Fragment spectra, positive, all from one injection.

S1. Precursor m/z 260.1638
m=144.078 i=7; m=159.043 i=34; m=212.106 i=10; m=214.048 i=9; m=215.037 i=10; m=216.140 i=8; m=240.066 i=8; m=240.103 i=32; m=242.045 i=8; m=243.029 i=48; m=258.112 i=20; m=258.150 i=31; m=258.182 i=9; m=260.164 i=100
No confident formula. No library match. Eluted at 3.5 min.

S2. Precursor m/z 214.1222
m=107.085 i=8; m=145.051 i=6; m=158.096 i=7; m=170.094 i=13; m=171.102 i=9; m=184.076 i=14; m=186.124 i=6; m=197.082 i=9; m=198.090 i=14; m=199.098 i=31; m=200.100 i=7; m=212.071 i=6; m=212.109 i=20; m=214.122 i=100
By mass alone: 171.102 C9H15O3+, 158.096 C11H12N+, 107.085 C8H11+. No confident formula. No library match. Eluted at 3.6 min.

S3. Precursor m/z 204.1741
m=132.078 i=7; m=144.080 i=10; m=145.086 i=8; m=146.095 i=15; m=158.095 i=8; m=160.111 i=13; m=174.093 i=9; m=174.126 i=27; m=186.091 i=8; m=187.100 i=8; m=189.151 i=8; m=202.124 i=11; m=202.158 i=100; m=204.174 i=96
Ion formula probably C14H22N+. This spectrum alone may not be enough to confirm it. Eluted at 4.3 min.

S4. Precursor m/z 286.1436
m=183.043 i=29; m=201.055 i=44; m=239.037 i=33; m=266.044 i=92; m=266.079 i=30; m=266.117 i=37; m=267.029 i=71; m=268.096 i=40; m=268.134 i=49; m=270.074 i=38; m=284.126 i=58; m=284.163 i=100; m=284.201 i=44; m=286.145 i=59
Ion formula probably C17H20NO3+. A better scan would help confirm this. Eluted at 3.9 min.

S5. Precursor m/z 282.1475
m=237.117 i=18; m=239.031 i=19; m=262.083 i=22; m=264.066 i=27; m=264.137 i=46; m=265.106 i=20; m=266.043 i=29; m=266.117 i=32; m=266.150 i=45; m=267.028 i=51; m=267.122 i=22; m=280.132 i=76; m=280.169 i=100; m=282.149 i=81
Neutral losses: H2O to 264.137. No confident formula. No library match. Eluted at 4.1 min.

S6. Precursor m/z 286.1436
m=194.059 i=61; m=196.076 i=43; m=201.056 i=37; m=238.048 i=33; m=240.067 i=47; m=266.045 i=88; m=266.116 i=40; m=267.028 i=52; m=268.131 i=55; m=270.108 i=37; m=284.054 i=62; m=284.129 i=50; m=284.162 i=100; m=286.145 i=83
Likely formula C17H19NO3 ([M+H]+, ion C17H20NO3+). Eluted at 3.9 min.

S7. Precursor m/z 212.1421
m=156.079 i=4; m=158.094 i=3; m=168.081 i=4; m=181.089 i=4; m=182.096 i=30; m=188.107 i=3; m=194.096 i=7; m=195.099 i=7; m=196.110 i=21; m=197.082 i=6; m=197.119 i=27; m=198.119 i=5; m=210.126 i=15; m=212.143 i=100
Ion formula probably C15H18N+. A better scan would help confirm this. Eluted at 4.1 min.

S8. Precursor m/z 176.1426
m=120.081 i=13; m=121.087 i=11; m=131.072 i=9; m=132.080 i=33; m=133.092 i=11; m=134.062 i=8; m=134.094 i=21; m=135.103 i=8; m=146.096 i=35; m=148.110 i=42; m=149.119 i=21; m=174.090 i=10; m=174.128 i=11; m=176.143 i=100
Ion formula probably C12H18N+. Eluted at 3.8 min.

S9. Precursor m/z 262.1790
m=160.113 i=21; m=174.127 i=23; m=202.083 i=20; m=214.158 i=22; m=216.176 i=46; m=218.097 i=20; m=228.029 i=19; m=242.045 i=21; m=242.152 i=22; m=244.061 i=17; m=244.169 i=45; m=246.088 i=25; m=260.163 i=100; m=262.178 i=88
Ion formula probably C16H24NO2+. Eluted at 3.9 min.

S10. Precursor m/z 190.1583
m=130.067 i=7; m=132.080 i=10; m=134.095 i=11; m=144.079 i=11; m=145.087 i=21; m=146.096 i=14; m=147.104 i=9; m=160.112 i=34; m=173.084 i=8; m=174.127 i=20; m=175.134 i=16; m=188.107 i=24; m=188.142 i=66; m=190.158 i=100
Ion formula probably C13H20N+. Eluted at 3.8 min.

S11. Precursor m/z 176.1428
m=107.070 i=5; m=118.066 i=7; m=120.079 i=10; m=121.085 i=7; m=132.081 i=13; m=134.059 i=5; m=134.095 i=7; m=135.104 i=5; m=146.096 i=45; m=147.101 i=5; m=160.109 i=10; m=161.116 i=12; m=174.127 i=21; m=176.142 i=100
Ion formula probably C12H18N+. This spectrum alone may not be enough to confirm it. Eluted at 3.7 min.

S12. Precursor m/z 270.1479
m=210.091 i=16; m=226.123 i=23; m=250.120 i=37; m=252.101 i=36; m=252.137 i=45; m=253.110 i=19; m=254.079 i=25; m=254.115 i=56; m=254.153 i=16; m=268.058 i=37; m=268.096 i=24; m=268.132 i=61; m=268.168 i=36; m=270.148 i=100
Neutral losses: H2O to 252.137. No confident formula. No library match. Eluted at 3.8 min.

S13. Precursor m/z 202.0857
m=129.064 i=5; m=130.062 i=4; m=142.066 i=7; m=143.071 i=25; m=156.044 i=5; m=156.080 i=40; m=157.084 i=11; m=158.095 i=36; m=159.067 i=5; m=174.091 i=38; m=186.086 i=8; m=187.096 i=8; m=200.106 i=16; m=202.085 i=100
Likely formula C12H11NO2 ([M+H]+, ion C12H12NO2+). Eluted at 3.6 min.

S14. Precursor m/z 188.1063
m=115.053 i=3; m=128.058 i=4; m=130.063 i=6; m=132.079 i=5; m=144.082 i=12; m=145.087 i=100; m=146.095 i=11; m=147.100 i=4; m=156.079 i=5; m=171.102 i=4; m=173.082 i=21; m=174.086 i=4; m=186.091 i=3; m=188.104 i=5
Ion formula probably C12H14NO+. This spectrum alone may not be enough to confirm it. Eluted at 4.3 min.

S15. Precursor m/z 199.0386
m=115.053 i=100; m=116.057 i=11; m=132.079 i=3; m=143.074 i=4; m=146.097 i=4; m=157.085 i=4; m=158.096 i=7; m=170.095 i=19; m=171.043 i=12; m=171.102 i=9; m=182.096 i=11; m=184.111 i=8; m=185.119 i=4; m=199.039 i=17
Neutral losses: CO to 171.043. No confident formula. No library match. Eluted at 4.3 min.

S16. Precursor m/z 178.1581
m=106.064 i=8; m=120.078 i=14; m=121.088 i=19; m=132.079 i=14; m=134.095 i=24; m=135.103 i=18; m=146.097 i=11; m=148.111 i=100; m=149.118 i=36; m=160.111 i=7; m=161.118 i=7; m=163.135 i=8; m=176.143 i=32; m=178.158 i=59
By mass alone: 149.118 C7H17O3+. No confident formula. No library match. Eluted at 3.8 min.

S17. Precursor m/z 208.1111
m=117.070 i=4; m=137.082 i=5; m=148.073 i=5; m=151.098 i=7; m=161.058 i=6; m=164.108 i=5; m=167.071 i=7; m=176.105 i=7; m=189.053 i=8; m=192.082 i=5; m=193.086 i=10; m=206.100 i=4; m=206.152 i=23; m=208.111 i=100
By mass alone: 117.070 C9H9+. No confident formula. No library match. Eluted at 4.2 min.

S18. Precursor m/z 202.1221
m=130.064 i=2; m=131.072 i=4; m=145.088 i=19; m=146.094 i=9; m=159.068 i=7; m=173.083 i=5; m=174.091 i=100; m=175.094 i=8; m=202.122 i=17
[M+H]+ of C13H15NO; best candidate, uncertain: 6-ethoxy-2,4-dimethylquinoline, CCOc1ccc2nc(C)cc(C)c2c1. Likely class: Quinolines and derivatives. Eluted at 3.8 min.
Ranked candidates for C13H15NO [M+H]+: 6-ethoxy-2,4-dimethylquinoline, CCOc1ccc2nc(C)cc(C)c2c1 0.53; none of these 0.47
Peak formulas, by exact mass: 202.122: precursor; 174.091: C11H12NO+ (C2H4 lost); 145.088: C10H11N+•

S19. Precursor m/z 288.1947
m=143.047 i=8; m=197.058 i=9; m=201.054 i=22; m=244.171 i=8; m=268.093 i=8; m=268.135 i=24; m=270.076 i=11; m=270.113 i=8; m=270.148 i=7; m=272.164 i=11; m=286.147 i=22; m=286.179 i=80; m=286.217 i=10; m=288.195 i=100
Candidate ion formulas, none certain: C18H26NO2+ 0.25. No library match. Eluted at 4.0 min.

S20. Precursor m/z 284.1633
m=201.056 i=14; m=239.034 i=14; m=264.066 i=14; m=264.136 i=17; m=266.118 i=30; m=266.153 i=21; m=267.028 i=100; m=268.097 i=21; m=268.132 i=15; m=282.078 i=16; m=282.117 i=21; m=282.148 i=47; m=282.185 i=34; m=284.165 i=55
Probably not a sample metabolite as such: calcium adduct ion, CaC12H29O3Na+. Eluted at 4.2 min.

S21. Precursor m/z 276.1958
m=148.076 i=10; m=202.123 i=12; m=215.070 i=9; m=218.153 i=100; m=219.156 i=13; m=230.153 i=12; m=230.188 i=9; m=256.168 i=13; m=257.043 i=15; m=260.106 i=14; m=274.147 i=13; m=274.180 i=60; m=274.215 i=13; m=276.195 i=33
Likely formula C17H25NO2 ([M+H]+, ion C17H26NO2+). Eluted at 4.2 min.

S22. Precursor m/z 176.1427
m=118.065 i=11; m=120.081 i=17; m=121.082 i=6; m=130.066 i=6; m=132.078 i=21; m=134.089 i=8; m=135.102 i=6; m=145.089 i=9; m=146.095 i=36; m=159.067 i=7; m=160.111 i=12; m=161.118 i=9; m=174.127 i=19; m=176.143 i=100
Neutral losses: C4H8 to 120.081. By mass alone: 174.127 C12H16N+, 160.111 C11H14N+, 135.102 C6H15O3+, 120.081 C8H10N+, 118.065 C8H8N+. Commonly read as 120.081 (phenylalanine immonium), though other structures fit. No confident formula. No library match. Eluted at 3.7 min.

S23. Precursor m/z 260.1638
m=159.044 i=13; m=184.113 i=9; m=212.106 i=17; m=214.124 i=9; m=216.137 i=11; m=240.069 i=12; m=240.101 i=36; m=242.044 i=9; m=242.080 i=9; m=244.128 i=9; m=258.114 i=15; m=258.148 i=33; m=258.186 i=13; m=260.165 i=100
Ion formula probably C16H22NO2+. Eluted at 3.6 min.

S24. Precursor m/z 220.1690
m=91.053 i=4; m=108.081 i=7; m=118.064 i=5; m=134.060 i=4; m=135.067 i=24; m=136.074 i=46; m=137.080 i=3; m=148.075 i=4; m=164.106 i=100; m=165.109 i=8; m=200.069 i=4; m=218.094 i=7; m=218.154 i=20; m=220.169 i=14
[M+H]+ of C14H21NO; best candidate, uncertain: 6-Ethoxy-2,3,4-trimethyl-1,2,3,4-tetrahydroquinoline, CCOc1ccc2c(c1)C(C)CC(C)(C)N2. Likely class: Quinolines and derivatives. Eluted at 4.2 min.
Ranked candidates for C14H21NO [M+H]+: 6-Ethoxy-2,3,4-trimethyl-1,2,3,4-tetrahydroquinoline, CCOc1ccc2c(c1)C(C)CC(C)(C)N2 0.55; 8-ethoxy-2,2,4-trimethyl-3,4-dihydro-1H-quinoline, CCOc1cccc2c1NC(C)(C)CC2C 0.22; 7-ethoxy-2,2,4-trimethyl-3,4-dihydro-1H-quinoline, CCOc1ccc2c(c1)NC(C)(C)CC2C 0.05; 7-ethoxy-1,1,3-trimethyl-2,3-dihydroinden-4-amine, CCOc1ccc(N)c2c1C(C)(C)CC2C 0.04; none of these 0.14
Peak formulas, by exact mass: 220.169: precursor; 164.106: C10H14NO+ (C4H8 lost); 135.067: C8H9NO+•; 118.064: C8H8N+; 108.081: C7H10N+; 91.053: C7H7+

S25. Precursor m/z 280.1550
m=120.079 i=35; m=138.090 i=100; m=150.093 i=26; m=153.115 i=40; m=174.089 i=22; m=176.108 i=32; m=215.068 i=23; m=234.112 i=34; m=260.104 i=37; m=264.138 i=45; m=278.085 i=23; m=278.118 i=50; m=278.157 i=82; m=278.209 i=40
Ion formula probably C15H22NO4+. Eluted at 4.2 min.

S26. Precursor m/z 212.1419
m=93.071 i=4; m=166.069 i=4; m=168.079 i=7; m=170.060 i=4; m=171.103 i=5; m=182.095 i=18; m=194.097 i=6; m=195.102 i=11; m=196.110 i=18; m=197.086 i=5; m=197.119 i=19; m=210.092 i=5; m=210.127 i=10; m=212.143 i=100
Ion formula probably C15H18N+. A better scan would help confirm this. Eluted at 4.1 min.

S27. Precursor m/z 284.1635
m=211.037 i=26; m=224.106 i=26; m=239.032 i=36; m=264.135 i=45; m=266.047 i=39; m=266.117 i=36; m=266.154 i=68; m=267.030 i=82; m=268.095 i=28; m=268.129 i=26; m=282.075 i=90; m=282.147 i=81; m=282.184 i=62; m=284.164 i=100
Probably not a sample metabolite as such: calcium adduct ion, CaC12H29O3Na+. Eluted at 4.2 min.

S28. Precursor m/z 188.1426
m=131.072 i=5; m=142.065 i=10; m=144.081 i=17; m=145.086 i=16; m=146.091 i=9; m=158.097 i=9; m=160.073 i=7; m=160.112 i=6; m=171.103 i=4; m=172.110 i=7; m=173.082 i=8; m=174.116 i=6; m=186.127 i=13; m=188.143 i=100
Ion formula probably C13H18N+. Eluted at 3.7 min.

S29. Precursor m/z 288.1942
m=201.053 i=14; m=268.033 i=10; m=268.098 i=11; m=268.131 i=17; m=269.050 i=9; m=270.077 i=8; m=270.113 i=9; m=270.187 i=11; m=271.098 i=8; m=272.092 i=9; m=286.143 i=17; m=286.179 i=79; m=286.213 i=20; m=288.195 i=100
Candidate ion formulas, none certain: C18H26NO2+ 0.26. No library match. Eluted at 4.2 min.

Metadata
Source given for the study: food metagenome
Instrument: maXis
Preparation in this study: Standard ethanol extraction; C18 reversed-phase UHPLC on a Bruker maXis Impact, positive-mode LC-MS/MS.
Run details: method: C18 RP-UHPLC, positive mode, maXis Impact; extract: ethanol; material: black soil amendment
Project: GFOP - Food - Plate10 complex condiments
Tags: Global FoodOmics, GFOP, food, complex, condiment, metabolome
MassIVE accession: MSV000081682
